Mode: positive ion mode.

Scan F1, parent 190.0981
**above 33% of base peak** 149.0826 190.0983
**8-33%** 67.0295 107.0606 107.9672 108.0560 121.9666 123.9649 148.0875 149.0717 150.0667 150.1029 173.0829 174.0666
Tentative composition C10H12N3O+. Another ion of the same compound would help confirm this. Estimated probability 0.84. Elutes at 7.5 min.
Assigned peaks: m/z 67.0295 C3H3N2+ | m/z 107.0606 C6H7N2+ loss of C4H5NO | m/z 108.0560 C5H6N3+ loss of C5H6O | m/z 148.0875 C8H10N3+ loss of C2H2O | m/z 149.0717 C8H9N2O+ loss of C2H3N | m/z 150.0667 C7H8N3O+ loss of C3H4 | m/z 174.0666 C9H8N3O+ loss of CH4 | m/z 190.0983 precursor

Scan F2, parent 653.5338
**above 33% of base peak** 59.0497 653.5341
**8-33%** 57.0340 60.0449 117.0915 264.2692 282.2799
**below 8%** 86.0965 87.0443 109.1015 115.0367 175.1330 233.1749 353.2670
By mass alone: 117.0915 C6H13O2+, 109.1015 C8H13+, 87.0443 C4H7O2+, 86.0965 C5H12N+, 60.0449 C2H6NO+, 59.0497 C3H7O+, 57.0340 C3H5O+. Formula: undetermined. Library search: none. Elutes at 7.6 min.

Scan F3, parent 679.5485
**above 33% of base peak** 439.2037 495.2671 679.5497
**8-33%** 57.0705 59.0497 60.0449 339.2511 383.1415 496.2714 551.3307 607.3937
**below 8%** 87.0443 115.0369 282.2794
Tentative composition C39H76NaO7+. Another ion of the same compound would help confirm this. Much of the strong signal is not assigned to this ion. Elutes at 7.6 min.

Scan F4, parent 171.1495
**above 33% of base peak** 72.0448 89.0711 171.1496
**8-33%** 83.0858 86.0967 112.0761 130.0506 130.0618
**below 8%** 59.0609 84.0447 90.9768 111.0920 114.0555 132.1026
C9H19N2O+; most likely C9H18N2O as [M+H]+. No structure assigned. Estimated probability 0.88. Elutes at 7.6 min.
Ranked candidates for C9H18N2O [M+H]+: 3-Cyclohexyl-1,1-dimethylurea, CN(C)C(=O)NC1CCCCC1 0.45 | none of these 0.55
Assigned peaks: m/z 59.0609 C2H7N2+ | m/z 72.0448 C3H6NO+ loss of C6H13N | m/z 83.0858 C6H11+ loss of C3H8N2O | m/z 84.0447 C4H6NO+ loss of C5H13N | m/z 86.0967 C5H12N+ loss of C4H7NO | m/z 89.0711 C3H9N2O+ loss of C6H10 | m/z 111.0920 C6H11N2+ loss of C3H8O | m/z 112.0761 C6H10NO+ loss of C3H9N | m/z 171.1496 precursor

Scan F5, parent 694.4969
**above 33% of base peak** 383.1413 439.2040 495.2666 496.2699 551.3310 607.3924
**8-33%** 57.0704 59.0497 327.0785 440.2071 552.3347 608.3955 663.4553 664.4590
Losses from the precursor: CH5N to 663.4553. By mass alone: 59.0497 C3H7O+, 57.0704 C4H9+. Ranked ion formulas (unconfirmed): C43H69NO4P+ 0.16. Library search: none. Elutes at 7.6 min.

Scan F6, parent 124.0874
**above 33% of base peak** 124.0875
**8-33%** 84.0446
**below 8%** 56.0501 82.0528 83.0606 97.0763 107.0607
C6H10N3+; most likely C6H9N3 as [M+H]+. No structure assigned. Elutes at 7.7 min.

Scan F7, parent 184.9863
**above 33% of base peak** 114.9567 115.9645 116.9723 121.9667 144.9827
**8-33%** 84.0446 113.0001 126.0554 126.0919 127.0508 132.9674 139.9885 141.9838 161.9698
Reads as inorganic or metal-containing ion. Estimated probability 0.80. Elutes at 7.7 min.

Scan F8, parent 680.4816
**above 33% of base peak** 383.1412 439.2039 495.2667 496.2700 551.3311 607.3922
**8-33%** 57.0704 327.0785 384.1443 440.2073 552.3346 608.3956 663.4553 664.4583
Likely Tris(2,4-di-tert-butylphenyl)phosphate, CC(C)(C)c1ccc(OP(=O)(Oc2ccc(C(C)(C)C)cc2C(C)(C)C)Oc2ccc(C(C)(C)C)cc2C(C)(C)C)c(C(C)(C)C)c1 (C42H63O4P, [M+NH4]+). Likely class: Organic phosphoric acids and derivatives. Estimated probability 0.86. Elutes at 7.7 min.
Ranked candidates for C42H63O4P [M+NH4]+: Tris(2,4-di-tert-butylphenyl)phosphate, CC(C)(C)c1ccc(OP(=O)(Oc2ccc(C(C)(C)C)cc2C(C)(C)C)Oc2ccc(C(C)(C)C)cc2C(C)(C)C)c(C(C)(C)C)c1 0.86 | none of these 0.14
Assigned peaks: m/z 57.0704 C4H9+ from *C(C)(C)C | m/z 327.0785 C18H16O4P+ | m/z 383.1412 C22H24O4P+ | m/z 439.2039 C26H32O4P+ | m/z 495.2667 C30H40O4P+ | m/z 551.3311 C34H48O4P+ | m/z 607.3922 C38H56O4P+ loss of C4H11N | m/z 663.4553 C42H64O4P+ loss of NH3

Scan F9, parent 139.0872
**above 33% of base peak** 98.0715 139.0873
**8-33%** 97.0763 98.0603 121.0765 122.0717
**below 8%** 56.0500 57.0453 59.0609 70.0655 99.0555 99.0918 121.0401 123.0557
Tentative composition C7H11N2O+. Estimated probability 0.81. Elutes at 7.7 min.
Assigned peaks: m/z 56.0500 C3H6N+ loss of C4H5NO | m/z 57.0453 C2H5N2+ loss of C5H6O | m/z 59.0609 C2H7N2+ loss of C5H4O | m/z 70.0655 C4H8N+ loss of C3H3NO | m/z 97.0763 C5H9N2+ loss of C2H2O | m/z 98.0603 C5H8NO+ loss of C2H3N | m/z 99.0555 C4H7N2O+ loss of C3H4 | m/z 121.0765 C7H9N2+ loss of H2O | m/z 123.0557 C6H7N2O+ loss of CH4 | m/z 139.0873 precursor

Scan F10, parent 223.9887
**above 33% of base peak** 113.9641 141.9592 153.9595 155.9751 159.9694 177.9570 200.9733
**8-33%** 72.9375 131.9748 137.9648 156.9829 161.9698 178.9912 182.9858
Reads as inorganic or metal-containing ion. Estimated probability 0.80. Elutes at 7.7 min.

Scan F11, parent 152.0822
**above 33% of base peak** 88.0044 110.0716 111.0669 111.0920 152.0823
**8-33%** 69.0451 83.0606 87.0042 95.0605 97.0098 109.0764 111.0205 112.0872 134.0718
C7H10N3O+; most likely C7H9N3O as [M+H]+. No structure assigned. Elutes at 7.7 min.

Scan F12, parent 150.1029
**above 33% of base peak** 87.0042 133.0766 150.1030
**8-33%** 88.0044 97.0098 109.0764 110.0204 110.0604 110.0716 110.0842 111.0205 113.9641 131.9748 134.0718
Composition C8H12N3+; not identified further. Elutes at 7.7 min.

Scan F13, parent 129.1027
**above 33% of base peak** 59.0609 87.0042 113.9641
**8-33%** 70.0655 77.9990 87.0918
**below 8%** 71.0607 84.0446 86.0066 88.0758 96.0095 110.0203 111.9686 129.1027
Tentative composition C6H13N2O+. This scan alone may not settle the call. Much of the strong signal is not assigned to this ion. Elutes at 7.7 min.

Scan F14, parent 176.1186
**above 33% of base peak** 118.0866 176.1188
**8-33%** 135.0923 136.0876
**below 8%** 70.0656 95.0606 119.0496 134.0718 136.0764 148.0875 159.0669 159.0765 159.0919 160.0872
Composition C10H14N3+; not identified further. This scan alone may not settle the call. Elutes at 7.7 min.

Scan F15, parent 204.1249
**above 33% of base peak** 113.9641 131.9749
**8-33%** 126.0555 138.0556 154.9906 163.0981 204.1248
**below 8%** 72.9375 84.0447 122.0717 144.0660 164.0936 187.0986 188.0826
Tentative composition C10H14N5+. Another ion of the same compound would help confirm this. Much of the strong signal is not assigned to this ion. Elutes at 7.7 min.

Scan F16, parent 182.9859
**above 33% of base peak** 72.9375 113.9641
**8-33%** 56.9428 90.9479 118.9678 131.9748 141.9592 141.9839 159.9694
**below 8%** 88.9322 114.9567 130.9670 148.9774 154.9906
Reads as inorganic or metal-containing ion. Estimated probability 0.80. Elutes at 7.7 min.

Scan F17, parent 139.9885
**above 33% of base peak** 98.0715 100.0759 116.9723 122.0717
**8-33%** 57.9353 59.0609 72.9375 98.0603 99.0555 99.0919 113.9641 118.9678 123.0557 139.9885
Reads as inorganic or metal-containing ion. This scan alone may not settle the call. Estimated probability 0.78. Elutes at 7.7 min.

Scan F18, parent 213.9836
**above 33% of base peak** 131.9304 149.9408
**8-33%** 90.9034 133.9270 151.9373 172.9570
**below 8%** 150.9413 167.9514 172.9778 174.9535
Reads as inorganic or metal-containing ion. Estimated probability 0.80. Elutes at 7.8 min.

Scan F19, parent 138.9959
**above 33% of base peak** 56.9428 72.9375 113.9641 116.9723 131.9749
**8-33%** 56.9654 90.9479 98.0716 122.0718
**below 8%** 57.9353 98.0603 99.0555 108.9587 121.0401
Reads as inorganic or metal-containing ion. Estimated probability 0.80. Elutes at 7.8 min.

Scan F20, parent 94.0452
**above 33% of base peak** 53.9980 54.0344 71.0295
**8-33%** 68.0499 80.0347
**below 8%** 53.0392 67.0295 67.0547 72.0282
Formula: undetermined. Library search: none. Elutes at 7.8 min.

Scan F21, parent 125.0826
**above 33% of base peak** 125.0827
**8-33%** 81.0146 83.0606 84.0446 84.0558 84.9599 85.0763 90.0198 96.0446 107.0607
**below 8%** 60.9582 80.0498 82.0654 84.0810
Composition C5H9N4+; not identified further. This scan alone may not settle the call. Elutes at 7.8 min.

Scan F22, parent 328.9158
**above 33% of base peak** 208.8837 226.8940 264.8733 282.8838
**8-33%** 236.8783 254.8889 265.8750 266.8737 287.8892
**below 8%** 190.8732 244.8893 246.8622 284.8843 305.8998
Reads as inorganic or metal-containing ion. Estimated probability 0.80. Elutes at 7.8 min.

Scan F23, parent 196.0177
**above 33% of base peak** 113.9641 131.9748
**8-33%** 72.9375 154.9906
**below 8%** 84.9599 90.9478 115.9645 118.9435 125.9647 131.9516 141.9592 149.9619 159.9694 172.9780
Reads as inorganic or metal-containing ion. Estimated probability 0.80. Elutes at 7.8 min.

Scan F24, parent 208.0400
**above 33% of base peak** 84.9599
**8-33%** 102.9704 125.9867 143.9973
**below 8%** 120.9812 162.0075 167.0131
Likely calcium adduct ion: CaC7H10N3O2+. Estimated probability 0.80. Elutes at 7.8 min.

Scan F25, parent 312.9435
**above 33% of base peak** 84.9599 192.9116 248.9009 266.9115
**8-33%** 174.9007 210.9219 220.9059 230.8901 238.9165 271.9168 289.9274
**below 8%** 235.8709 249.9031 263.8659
Reads as inorganic or metal-containing ion. Estimated probability 0.80. Elutes at 7.8 min.

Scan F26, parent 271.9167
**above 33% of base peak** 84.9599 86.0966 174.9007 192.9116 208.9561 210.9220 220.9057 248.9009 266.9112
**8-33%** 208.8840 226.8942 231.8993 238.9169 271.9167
Reads as inorganic or metal-containing ion. Estimated probability 0.80. Elutes at 7.8 min.

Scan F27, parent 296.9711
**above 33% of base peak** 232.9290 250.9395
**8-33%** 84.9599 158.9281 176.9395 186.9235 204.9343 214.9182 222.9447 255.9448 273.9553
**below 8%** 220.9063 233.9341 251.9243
Reads as inorganic or metal-containing ion. Estimated probability 0.80. Elutes at 7.8 min.

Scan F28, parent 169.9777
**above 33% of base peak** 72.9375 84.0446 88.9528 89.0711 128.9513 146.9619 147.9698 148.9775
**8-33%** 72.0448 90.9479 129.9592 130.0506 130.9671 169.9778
Reads as inorganic or metal-containing ion. Estimated probability 0.80. Elutes at 7.8 min.

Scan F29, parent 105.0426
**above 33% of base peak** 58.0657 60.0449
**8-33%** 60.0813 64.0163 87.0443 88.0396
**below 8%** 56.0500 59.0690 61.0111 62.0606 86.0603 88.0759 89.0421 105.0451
Tentative composition C4H6N2Na+. This scan alone may not settle the call. Much of the strong signal is not assigned to this ion. Elutes at 7.8 min.

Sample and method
Organism or sample type: Mus musculus
Acquired on: Q-Exactive
Material: feces
Project: assorted dataset
Keywords: hypoxia atherosclerosis sleep apnea
